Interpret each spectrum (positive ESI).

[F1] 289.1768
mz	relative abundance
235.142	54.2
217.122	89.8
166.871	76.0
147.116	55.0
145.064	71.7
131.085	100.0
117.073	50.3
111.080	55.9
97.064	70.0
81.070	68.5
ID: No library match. Formula: undetermined. Small ions: 81.070 C6H9+.

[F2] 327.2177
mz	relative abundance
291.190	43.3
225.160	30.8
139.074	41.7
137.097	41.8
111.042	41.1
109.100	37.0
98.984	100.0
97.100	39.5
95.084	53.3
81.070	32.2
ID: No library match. Formula: undetermined. Small ions: 97.100 C7H13+, 81.070 C6H9+.

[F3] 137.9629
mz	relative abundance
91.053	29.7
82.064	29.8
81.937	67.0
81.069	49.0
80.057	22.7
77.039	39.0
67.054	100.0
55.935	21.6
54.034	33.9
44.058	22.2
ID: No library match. Formula: undetermined.

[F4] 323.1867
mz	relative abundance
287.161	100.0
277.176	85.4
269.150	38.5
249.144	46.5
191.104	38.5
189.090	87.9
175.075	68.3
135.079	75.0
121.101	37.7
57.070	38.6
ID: Best ion formula, uncertain: C18H27O5+. Much of the strong signal is not assigned to this ion.

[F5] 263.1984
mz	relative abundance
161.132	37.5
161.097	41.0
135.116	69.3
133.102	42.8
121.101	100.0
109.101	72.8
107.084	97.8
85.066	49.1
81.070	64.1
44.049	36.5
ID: Best ion formula, uncertain: C13H23N6+. The call may need more than this one scan.
Peaks: 121.101 C9H13+ | 109.101 C8H13+ | 107.084 C8H11+ | 81.070 C6H9+ | 44.049 C2H6N+

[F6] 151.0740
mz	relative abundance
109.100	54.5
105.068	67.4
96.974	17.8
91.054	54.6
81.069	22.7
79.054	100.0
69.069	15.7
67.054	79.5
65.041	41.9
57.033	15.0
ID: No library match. Formula: undetermined. Neutral losses: CH2O2 to 105.068, C2H4O2 to 91.054. Small ions: 79.054 C6H7+, 67.054 C5H7+, 57.033 C3H5O+.

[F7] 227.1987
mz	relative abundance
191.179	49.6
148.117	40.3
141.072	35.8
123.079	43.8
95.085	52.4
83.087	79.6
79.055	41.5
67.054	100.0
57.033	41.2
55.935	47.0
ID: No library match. Formula: undetermined. Small ions: 95.085 C7H11+, 67.054 C5H7+, 57.033 C3H5O+.

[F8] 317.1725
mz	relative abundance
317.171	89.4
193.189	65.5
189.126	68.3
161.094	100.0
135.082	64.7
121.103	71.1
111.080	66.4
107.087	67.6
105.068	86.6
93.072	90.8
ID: Best ion formula, uncertain: C17H26NaO4+.

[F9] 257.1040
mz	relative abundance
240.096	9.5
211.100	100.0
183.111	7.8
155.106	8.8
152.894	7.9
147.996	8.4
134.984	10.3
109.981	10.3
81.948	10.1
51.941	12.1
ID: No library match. Formula: undetermined.

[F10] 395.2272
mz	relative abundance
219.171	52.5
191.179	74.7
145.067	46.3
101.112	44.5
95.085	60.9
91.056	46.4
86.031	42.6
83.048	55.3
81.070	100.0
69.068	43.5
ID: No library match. Formula: undetermined. Small ions: 95.085 C7H11+, 81.070 C6H9+.

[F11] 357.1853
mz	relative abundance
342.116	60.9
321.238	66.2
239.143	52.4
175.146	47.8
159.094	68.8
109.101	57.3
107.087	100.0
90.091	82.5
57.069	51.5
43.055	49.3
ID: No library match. Formula: undetermined. Small ions: 109.101 C8H13+, 90.091 C4H12NO+, 57.069 C4H9+, 43.055 C3H7+.

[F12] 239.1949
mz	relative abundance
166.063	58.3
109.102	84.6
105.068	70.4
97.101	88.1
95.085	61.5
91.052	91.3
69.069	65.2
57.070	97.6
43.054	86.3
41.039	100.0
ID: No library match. Formula: undetermined.

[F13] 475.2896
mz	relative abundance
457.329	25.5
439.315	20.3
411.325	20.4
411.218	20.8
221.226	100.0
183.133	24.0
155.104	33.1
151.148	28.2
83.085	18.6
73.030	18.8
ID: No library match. Formula: undetermined. Small ions: 151.148 C11H19+, 83.085 C6H11+.

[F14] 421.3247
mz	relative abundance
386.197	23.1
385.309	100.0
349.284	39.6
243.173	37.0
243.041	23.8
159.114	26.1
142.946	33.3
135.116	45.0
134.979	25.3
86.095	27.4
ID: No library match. Formula: undetermined. Small ions: 135.116 C10H15+, 86.095 C5H12N+. Possible markers: 86.095 (leucine or isoleucine immonium).

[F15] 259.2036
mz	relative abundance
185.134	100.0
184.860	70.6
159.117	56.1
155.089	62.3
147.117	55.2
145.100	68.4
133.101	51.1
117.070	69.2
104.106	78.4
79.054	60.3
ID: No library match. Formula: undetermined. Small ions: 133.101 C10H13+, 79.054 C6H7+.

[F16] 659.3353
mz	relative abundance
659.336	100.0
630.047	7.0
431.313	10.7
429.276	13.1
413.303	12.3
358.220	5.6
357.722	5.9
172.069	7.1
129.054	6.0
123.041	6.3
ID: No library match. Formula: undetermined.

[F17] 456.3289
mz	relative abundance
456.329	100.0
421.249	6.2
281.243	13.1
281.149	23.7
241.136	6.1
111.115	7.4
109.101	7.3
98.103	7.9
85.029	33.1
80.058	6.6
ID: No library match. Formula: undetermined. Small ions: 109.101 C8H13+, 85.029 C4H5O2+.

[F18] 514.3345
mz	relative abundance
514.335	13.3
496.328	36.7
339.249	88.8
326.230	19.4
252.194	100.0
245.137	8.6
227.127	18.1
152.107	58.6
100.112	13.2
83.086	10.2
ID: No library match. Formula: undetermined. Small ions: 100.112 C6H14N+, 83.086 C6H11+.

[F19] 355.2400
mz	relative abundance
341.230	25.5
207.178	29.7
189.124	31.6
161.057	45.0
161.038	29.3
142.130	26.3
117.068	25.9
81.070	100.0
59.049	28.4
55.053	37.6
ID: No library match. Formula: undetermined. Small ions: 81.070 C6H9+, 59.049 C3H7O+, 55.053 C4H7+.

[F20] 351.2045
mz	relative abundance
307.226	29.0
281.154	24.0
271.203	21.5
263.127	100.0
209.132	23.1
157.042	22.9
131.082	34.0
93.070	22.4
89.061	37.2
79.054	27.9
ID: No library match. Formula: undetermined. Small ions: 93.070 C7H9+, 79.054 C6H7+.

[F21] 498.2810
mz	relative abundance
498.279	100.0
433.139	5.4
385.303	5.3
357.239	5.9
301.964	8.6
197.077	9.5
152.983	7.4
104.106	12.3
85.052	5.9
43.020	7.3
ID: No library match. Formula: undetermined. Small ions: 104.106 C5H14NO+. Possible markers: 104.106 (choline).

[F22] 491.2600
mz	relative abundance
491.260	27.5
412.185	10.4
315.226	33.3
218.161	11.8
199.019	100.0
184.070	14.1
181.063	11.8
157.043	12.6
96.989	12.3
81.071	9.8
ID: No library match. Formula: undetermined. Neutral losses: C6H8O6 to 315.226.

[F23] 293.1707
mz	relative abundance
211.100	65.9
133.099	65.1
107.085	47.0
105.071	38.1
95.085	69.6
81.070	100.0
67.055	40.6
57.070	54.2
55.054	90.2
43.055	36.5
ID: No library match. Formula candidates: C12H25N2O6+ (64% of fragment height). Small ions: 105.071 C8H9+, 81.070 C6H9+, 67.055 C5H7+, 57.070 C4H9+, 55.054 C4H7+, 43.055 C3H7+.

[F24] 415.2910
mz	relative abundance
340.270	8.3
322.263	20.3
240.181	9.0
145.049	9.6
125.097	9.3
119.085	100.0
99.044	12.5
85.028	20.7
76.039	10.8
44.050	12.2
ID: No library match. Formula: undetermined. Small ions: 125.097 C8H13O+, 85.028 C4H5O2+, 76.039 C2H6NO2+, 44.050 C2H6N+.

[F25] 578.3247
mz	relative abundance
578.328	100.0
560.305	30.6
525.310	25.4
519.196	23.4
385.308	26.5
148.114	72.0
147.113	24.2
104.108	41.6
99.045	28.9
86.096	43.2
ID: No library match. Formula: undetermined. Small ions: 99.045 C5H7O2+, 86.096 C5H12N+. Possible markers: 86.096 (leucine or isoleucine immonium).

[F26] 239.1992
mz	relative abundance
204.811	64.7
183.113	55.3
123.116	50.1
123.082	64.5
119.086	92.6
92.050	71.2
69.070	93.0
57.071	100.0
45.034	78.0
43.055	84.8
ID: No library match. Formula: undetermined. Small ions: 123.116 C9H15+, 69.070 C5H9+, 45.034 C2H5O+, 43.055 C3H7+.

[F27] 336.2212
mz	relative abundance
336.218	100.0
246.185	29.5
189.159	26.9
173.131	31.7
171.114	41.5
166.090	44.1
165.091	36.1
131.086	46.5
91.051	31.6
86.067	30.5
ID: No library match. Formula: undetermined. Small ions: 131.086 C10H11+.

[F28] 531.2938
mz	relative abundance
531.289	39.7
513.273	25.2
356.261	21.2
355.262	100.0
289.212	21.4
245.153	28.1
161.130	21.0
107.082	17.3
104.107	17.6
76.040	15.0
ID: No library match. Formula: undetermined. Neutral losses: C6H8O6 to 355.262. Small ions: 104.107 C5H14NO+, 76.040 C2H6NO2+. Possible markers: 104.107 (choline).

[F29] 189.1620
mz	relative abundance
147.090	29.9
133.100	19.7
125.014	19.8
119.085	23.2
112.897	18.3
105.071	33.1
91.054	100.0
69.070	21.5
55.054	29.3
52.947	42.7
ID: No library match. Formula: undetermined. Neutral losses: C4H8 to 133.100. Small ions: 91.054 C7H7+, 69.070 C5H9+, 55.054 C4H7+. Possible markers: 91.054 (benzyl or tropylium).

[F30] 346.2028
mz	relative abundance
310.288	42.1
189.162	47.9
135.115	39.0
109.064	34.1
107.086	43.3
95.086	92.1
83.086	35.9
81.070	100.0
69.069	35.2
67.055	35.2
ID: Best ion formula, uncertain: C20H28NO4+.
Peaks: 189.162 C14H21+ | 109.064 C7H9O+ | 107.086 C8H11+ | 95.086 C7H11+ | 83.086 C6H11+ | 81.070 C6H9+ | 69.069 C5H9+ | 67.055 C5H7+

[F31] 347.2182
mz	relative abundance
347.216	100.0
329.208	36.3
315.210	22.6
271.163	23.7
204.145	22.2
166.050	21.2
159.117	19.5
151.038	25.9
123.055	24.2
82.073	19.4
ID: Best ion formula, uncertain: C16H31N2O6+. The call may need more than this one scan.
Peaks: 347.216 C16H31N2O6+ precursor | 329.208 C16H29N2O5+ | 271.163 C13H23N2O4+ | 166.050 C8H8NO3+ | 159.117 C12H15+ | 151.038 C8H7O3+ | 123.055 C6H7N2O+

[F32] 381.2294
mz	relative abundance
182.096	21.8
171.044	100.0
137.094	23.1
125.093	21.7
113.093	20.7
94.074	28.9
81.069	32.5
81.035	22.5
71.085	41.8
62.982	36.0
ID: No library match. Formula: undetermined. Small ions: 81.069 C6H9+, 71.085 C5H11+.

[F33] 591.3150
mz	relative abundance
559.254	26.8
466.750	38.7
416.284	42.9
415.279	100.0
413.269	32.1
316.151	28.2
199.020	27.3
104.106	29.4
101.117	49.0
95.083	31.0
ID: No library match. Formula: undetermined. Neutral losses: C6H8O6 to 415.279. Small ions: 104.106 C5H14NO+. Possible markers: 104.106 (choline).

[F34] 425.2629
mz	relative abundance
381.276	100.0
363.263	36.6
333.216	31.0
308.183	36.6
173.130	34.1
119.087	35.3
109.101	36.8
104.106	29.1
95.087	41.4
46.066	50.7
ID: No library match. Formula: undetermined. Small ions: 119.087 C9H11+, 109.101 C8H13+, 104.106 C5H14NO+, 95.087 C7H11+, 46.066 C2H8N+. Possible markers: 104.106 (choline).

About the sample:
Sample origin: Homo sapiens
Instrument: 6545 Q-TOF LC/MS
Study: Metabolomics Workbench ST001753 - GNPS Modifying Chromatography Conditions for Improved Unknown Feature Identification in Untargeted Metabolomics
